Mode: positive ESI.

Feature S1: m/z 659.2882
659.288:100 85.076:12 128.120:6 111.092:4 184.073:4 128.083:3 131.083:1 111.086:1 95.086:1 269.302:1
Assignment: By mass alone: 111.092 C6H11N2+, 95.086 C7H11+, 85.076 C4H9N2+. No formula scored well. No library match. tR 7.6 min.

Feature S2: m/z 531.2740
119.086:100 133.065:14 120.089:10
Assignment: Ranked ion formulas (unconfirmed): C29H40KN4O3+ (score 0.72, explains 100%). The first would be C29H40N4O3 as [M+K]+. Under C29H40KN4O3+: fragment formulas: 133.065 C9H9O+, 119.086 C9H11+. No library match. tR 7.6 min.

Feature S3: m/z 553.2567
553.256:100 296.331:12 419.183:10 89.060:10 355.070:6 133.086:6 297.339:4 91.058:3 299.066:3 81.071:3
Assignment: By mass alone: 89.060 C4H9O2+, 81.071 C6H9+. No formula scored well. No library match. tR 7.6 min.

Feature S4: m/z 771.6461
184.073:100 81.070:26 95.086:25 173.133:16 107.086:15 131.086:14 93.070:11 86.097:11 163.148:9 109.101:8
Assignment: By mass alone: 173.133 C13H17+, 163.148 C12H19+, 131.086 C10H11+, 109.101 C8H13+, 107.086 C8H11+, 95.086 C7H11+, 93.070 C7H9+, 86.097 C5H12N+, 81.070 C6H9+. No formula scored well. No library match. tR 7.6 min.

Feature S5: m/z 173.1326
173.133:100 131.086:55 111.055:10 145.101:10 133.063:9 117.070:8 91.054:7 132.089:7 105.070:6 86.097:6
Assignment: Losses from the precursor: C2H4 to 145.101, C3H6 to 131.086, C4H8 to 117.070, C5H8 to 105.070. By mass alone: 145.101 C11H13+, 131.086 C10H11+, 117.070 C9H9+, 105.070 C8H9+, 91.054 C7H7+. No formula scored well. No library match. tR 7.7 min.

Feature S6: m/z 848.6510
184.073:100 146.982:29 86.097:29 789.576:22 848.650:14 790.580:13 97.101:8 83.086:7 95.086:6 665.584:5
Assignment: Ion formula probably C48H92NNaO7P+. Class: Glycerophospholipids. Estimated probability 0.68. tR 7.7 min.
Peaks:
  83.086 = C6H11+
  86.097 = C5H12N+
  95.086 = C7H11+
  97.101 = C7H13+
  146.982 = C2H5NaO4P+
  789.576 = C45H83NaO7P+
  790.580 = C45H84NaO7P+•
  848.650 = C48H92NNaO7P+ (precursor)

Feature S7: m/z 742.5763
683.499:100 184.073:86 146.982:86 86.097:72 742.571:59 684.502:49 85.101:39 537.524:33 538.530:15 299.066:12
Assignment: Ion formula probably C40H82NNaO7P+. This scan alone may not settle the call. Estimated probability 0.58. tR 7.7 min.
Peaks:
  85.101 = C6H13+
  86.097 = C5H12N+
  146.982 = C2H5NaO4P+
  537.524 = C35H69O3+
  683.499 = C37H73NaO7P+
  742.571 = C40H82NNaO7P+ (precursor)

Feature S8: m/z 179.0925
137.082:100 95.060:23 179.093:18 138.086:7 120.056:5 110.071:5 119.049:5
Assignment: C8H11N4O+; most likely C8H10N4O as [M+H]+. No structure assigned. Estimated probability 0.81. tR 7.7 min.
Peaks:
  95.060 = C5H7N2+
  110.071 = C5H8N3+
  120.056 = C6H6N3+
  137.082 = C6H9N4+
  179.093 = C8H11N4O+ (precursor)

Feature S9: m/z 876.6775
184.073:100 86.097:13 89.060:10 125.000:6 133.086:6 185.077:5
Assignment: Ion formula probably C50H96NNaO7P+. This scan alone may not settle the call. Estimated probability 0.58. tR 7.8 min.
Peaks:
  86.097 = C5H12N+

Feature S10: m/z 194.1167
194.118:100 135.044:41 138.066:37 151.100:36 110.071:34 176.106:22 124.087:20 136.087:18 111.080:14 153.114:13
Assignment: Ion formula C11H16NO2+; adduct and structure open. This scan alone may not settle the call. tR 7.9 min.

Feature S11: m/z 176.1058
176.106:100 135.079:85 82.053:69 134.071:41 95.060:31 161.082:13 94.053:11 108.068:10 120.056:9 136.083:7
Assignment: No formula scored well. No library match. tR 7.9 min.

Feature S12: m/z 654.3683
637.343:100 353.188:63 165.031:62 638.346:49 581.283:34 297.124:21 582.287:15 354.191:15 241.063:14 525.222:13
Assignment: Losses from the precursor: NH3 to 637.343. No formula scored well. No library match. tR 7.9 min.

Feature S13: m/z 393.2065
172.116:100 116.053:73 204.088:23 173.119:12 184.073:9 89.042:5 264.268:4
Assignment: C18H37N2OS3+; most likely C18H36N2OS3 as [M+H]+. No structure assigned. Estimated probability 0.74. tR 7.9 min.
Candidates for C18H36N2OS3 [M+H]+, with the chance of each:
  CCCCN(CCCC)C(=O)SSC(=S)N(CCCC)CCCC (in silico): 0.10
  CCCCN(CCCC)C(=S)S(=O)C(=S)N(CCCC)CCCC (in silico): 0.05
  none of these: 0.85
Peaks:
  89.042 = C4H9S+
  116.053 = C5H10NS+
  172.116 = C9H18NS+
  204.088 = C9H18NS2+

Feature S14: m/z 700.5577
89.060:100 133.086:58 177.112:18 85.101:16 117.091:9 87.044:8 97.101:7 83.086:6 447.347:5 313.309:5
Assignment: [M+NH4]+ of C36H74O11; a weak lead is CCCCCCCCCCCCCCCCOCCOCCOCCOCCOCCOCCOCCOCCOCCOCCO or something close to it. Class: Organooxygen compounds. Estimated probability 0.51. tR 7.9 min.
Candidates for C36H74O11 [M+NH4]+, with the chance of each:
  CCCCCCCCCCCCCCCCOCCOCCOCCOCCOCCOCCOCCOCCOCCOCCO: 0.51
  none of these: 0.49
Peaks:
  83.086 = C6H11+
  85.101 = C6H13+
  87.044 = C4H7O2+
  89.060 = C4H9O2+
  97.101 = C7H13+
  117.091 = C6H13O2+
  133.086 = C6H13O3+
  177.112 = C8H17O4+
  313.309 = C20H41O2+

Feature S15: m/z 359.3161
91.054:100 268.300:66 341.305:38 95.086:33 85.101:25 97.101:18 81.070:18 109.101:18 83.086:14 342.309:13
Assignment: A weak lead: MG 18:0, C21H42O4, [M+H]+. Estimated probability 0.59. tR 7.9 min.
Peaks:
  81.070 = C6H9+
  83.086 = C6H11+
  85.101 = C6H13+
  91.054 = C7H7+
  95.086 = C7H11+
  97.101 = C7H13+
  109.101 = C8H13+
  341.305 = C21H41O3+

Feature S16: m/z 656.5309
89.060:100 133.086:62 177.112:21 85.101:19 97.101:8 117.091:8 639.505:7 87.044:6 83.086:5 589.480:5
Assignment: [M+NH4]+ of C34H70O10; a weak lead is CCCCCCCCCCCCCCCCOCCOCCOCCOCCOCCOCCOCCOCCOCCO or something close to it. Class: Organooxygen compounds. Estimated probability 0.66. tR 7.9 min.
Candidates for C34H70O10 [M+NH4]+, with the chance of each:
  CCCCCCCCCCCCCCCCOCCOCCOCCOCCOCCOCCOCCOCCOCCO: 0.66
  none of these: 0.34
Peaks:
  83.086 = C6H11+
  85.101 = C6H13+
  87.044 = C4H7O2+
  97.101 = C7H13+
  117.091 = C6H13O2+
  639.505 = C34H71O10+

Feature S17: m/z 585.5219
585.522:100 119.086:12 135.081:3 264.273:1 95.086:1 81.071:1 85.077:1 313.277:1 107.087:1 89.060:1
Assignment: Ranked ion formulas (unconfirmed): C34H69N2O5+ (score 0.52, explains 87%); C39H69O3+ (score 0.27, explains 74%). Under C34H69N2O5+: main product ions: 135.081 C9H11O+, 119.086 C9H11+, 107.087 C8H11+, 95.086 C7H11+, 85.077 C4H9N2+, 81.071 C6H9+. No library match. tR 8.0 min.

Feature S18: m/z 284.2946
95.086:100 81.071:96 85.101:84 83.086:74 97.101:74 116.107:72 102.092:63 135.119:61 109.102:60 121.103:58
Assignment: Ranked ion formulas (unconfirmed): C18H38NO+ (score 0.63, explains 62%). The first would be C18H37NO as [M+H]+. Under C18H38NO+: peaks explained: 116.107 C6H14NO+, 97.101 C7H13+, 95.086 C7H11+, 85.101 C6H13+, 83.086 C6H11+, 81.071 C6H9+. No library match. tR 8.0 min.

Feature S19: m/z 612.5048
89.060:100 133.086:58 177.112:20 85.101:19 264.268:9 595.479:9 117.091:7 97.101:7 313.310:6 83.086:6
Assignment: [M+NH4]+ of C32H66O9; a weak lead is CCCCCCCCCCCCCCCCOCCOCCOCCOCCOCCOCCOCCOCCO or something close to it. Class: Organooxygen compounds. Estimated probability 0.54. tR 8.0 min.
Candidates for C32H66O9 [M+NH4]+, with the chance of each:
  CCCCCCCCCCCCCCCCOCCOCCOCCOCCOCCOCCOCCOCCO: 0.54
  none of these: 0.46
Peaks:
  83.086 = C6H11+
  85.101 = C6H13+
  97.101 = C7H13+
  117.091 = C6H13O2+
  264.268 = C18H34N+
  313.310 = C20H41O2+
  595.479 = C32H67O9+

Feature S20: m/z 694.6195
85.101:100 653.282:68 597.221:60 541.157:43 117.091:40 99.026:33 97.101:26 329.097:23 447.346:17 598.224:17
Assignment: By mass alone: 97.101 C7H13+, 85.101 C6H13+. No formula scored well. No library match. tR 8.0 min.

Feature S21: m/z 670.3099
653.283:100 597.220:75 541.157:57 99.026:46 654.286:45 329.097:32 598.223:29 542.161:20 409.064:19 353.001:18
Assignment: Losses from the precursor: NH3 to 653.283. No formula scored well. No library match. tR 8.0 min.

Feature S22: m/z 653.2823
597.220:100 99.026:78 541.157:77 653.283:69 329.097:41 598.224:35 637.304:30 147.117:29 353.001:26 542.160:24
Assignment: Losses from the precursor: C4H8 to 597.220. By mass alone: 147.117 C11H15+. No formula scored well. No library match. tR 8.0 min.

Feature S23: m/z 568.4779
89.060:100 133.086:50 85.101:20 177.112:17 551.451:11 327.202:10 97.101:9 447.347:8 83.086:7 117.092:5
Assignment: [M+NH4]+ of C30H62O8; a weak lead is CCCCCCCCCCCCCCCCOCCOCCOCCOCCOCCOCCOCCO or something close to it. Class: Organooxygen compounds. Estimated probability 0.69. tR 8.0 min.
Candidates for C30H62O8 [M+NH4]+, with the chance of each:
  CCCCCCCCCCCCCCCCOCCOCCOCCOCCOCCOCCOCCO: 0.69
  none of these: 0.31
Peaks:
  83.086 = C6H11+
  85.101 = C6H13+
  97.101 = C7H13+
  327.202 = C14H31O8+
  551.451 = C30H63O8+

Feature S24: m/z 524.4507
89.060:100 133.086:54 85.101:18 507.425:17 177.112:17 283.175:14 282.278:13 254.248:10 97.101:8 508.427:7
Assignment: [M+NH4]+ of C28H58O7; a weak lead is CCCCCCCCCCCCCCCCOCCOCCOCCOCCOCCOCCO or something close to it. Class: Organooxygen compounds. Estimated probability 0.57. tR 8.0 min.
Candidates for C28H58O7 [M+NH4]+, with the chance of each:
  CCCCCCCCCCCCCCCCOCCOCCOCCOCCOCCOCCO: 0.57
  none of these: 0.43
Peaks:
  85.101 = C6H13+
  97.101 = C7H13+
  254.248 = C16H32NO+
  282.278 = C18H36NO+
  283.175 = C12H27O7+
  507.425 = C28H59O7+

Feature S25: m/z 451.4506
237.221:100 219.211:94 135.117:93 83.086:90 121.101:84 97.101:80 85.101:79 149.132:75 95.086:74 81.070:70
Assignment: Ion formula probably C30H59O2+. Estimated probability 0.62. tR 8.0 min.
Peaks:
  81.070 = C6H9+
  83.086 = C6H11+
  85.101 = C6H13+
  95.086 = C7H11+
  97.101 = C7H13+
  149.132 = C11H17+
  219.211 = C16H27+
  237.221 = C16H29O+

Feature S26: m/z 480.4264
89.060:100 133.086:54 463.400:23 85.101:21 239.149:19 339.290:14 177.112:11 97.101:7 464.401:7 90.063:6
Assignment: [M+NH4]+ of C26H54O6; a weak lead is 2-[2-[2-[2-(2-hexadecoxyethoxy)ethoxy]ethoxy]ethoxy]ethanol, CCCCCCCCCCCCCCCCOCCOCCOCCOCCOCCO or something close to it. Estimated probability 0.56. tR 8.1 min.
Candidates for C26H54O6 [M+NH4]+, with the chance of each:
  2-[2-[2-[2-(2-hexadecoxyethoxy)ethoxy]ethoxy]ethoxy]ethanol, CCCCCCCCCCCCCCCCOCCOCCOCCOCCOCCO: 0.56
  none of these: 0.44
Peaks:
  85.101 = C6H13+
  97.101 = C7H13+
  239.149 = C10H23O6+
  463.400 = C26H55O6+

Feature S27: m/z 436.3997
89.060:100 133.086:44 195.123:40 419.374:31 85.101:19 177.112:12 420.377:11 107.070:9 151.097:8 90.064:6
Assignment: Likely 2-[2-[2-(2-hexadecoxyethoxy)ethoxy]ethoxy]ethanol, CCCCCCCCCCCCCCCCOCCOCCOCCOCCO or a close isomer (C24H50O5, [M+NH4]+). Class: Organooxygen compounds. Estimated probability 0.72. tR 8.1 min.
Candidates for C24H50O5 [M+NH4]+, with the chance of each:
  2-[2-[2-(2-hexadecoxyethoxy)ethoxy]ethoxy]ethanol, CCCCCCCCCCCCCCCCOCCOCCOCCOCCO: 0.72
  none of these: 0.28
Peaks:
  85.101 = C6H13+
  107.070 = C4H11O3+
  151.097 = C6H15O4+
  195.123 = C8H19O5+
  419.374 = C24H51O5+

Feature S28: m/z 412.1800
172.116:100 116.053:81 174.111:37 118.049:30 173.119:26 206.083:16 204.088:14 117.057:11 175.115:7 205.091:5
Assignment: No formula scored well. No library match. tR 8.1 min.

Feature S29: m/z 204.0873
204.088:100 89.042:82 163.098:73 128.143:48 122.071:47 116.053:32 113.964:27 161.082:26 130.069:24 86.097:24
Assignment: Losses from the precursor: HNCO to 161.082. By mass alone: 86.097 C5H12N+. No formula scored well. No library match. tR 8.1 min.

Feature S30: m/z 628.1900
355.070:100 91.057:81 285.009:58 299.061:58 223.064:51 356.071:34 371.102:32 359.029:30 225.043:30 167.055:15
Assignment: Reads as siloxane background ion. Estimated probability 0.95. tR 8.2 min.

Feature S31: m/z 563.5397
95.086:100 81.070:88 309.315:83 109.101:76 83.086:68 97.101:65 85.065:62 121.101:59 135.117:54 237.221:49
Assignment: Ion formula probably C37H71O3+. Estimated probability 0.59. tR 8.2 min.
Candidates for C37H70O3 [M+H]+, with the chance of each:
  CCCCCCC=CCCCCCCCC(=O)OCCCCCCCC=CCCCCCCCCCCCCO (in silico): 0.12
  19-hydroxynonadecyl (9Z,12Z)-octadeca-9,12-dienoate, CCCCCC=CCC=CCCCCCCCC(=O)OCCCCCCCCCCCCCCCCCCCO: 0.04
  none of these: 0.84
Peaks:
  81.070 = C6H9+
  83.086 = C6H11+
  85.065 = C5H9O+
  95.086 = C7H11+
  97.101 = C7H13+
  109.101 = C8H13+
  237.221 = C16H29O+
  309.315 = C21H41O+

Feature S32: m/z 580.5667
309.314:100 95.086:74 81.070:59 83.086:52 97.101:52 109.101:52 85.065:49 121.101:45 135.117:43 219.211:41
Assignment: Ranked ion formulas (unconfirmed): C37H74NO3+ (score 0.90, explains 92%). The first would be C37H73NO3 as [M+H]+. Under C37H74NO3+: fragments: 309.314 C21H41O+, 219.211 C16H27+, 109.101 C8H13+, 97.101 C7H13+, 95.086 C7H11+, 85.065 C5H9O+, 83.086 C6H11+, 81.070 C6H9+. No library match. tR 8.3 min.

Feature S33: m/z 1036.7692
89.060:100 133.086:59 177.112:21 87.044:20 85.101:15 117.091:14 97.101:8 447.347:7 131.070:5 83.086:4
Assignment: C52H110NO18+; most likely C52H106O18 as [M+NH4]+. No structure assigned. Estimated probability 0.84. tR 8.3 min.
Candidates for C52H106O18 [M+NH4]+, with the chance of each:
  CCCCCCCCCCCCCCCCCCOCCOCCOCCOCCOCCOCCOCCOCCOCCOCCOCCOCCOCCOCCOCCOCCOCCO: 0.48
  none of these: 0.52
Peaks:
  83.086 = C6H11+
  85.101 = C6H13+
  87.044 = C4H7O2+
  89.060 = C4H9O2+
  97.101 = C7H13+
  117.091 = C6H13O2+
  131.070 = C6H11O3+
  133.086 = C6H13O3+
  177.112 = C8H17O4+
  447.347 = C28H47O4+

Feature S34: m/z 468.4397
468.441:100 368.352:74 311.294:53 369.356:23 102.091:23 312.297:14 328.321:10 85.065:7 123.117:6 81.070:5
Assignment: [M+H]+ of C29H57NO3; a weak lead is CCCCCCCCCCCCCCCCCC(=O)OCCN1C(C)(C)CC(O)CC1(C)C or something close to it. Class: Fatty Acyls. Estimated probability 0.61. tR 8.3 min.
Candidates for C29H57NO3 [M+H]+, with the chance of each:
  CCCCCCCCCCCCCCCCCC(=O)OCCN1C(C)(C)CC(O)CC1(C)C: 0.61
  none of these: 0.39
Peaks:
  81.070 = C6H9+
  85.065 = C5H9O+
  102.091 = C5H12NO+
  311.294 = C20H39O2+
  328.321 = C20H42NO2+
  368.352 = C23H46NO2+
  468.441 = C29H58NO3+ (precursor)

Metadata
The study covers: Homo sapiens, Propionibacterium acnes
Mass spectrometer: Q Exactive
Preparation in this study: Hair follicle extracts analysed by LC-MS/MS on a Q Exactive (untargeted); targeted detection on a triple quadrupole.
Title: hair follicles propimycin detection
Repository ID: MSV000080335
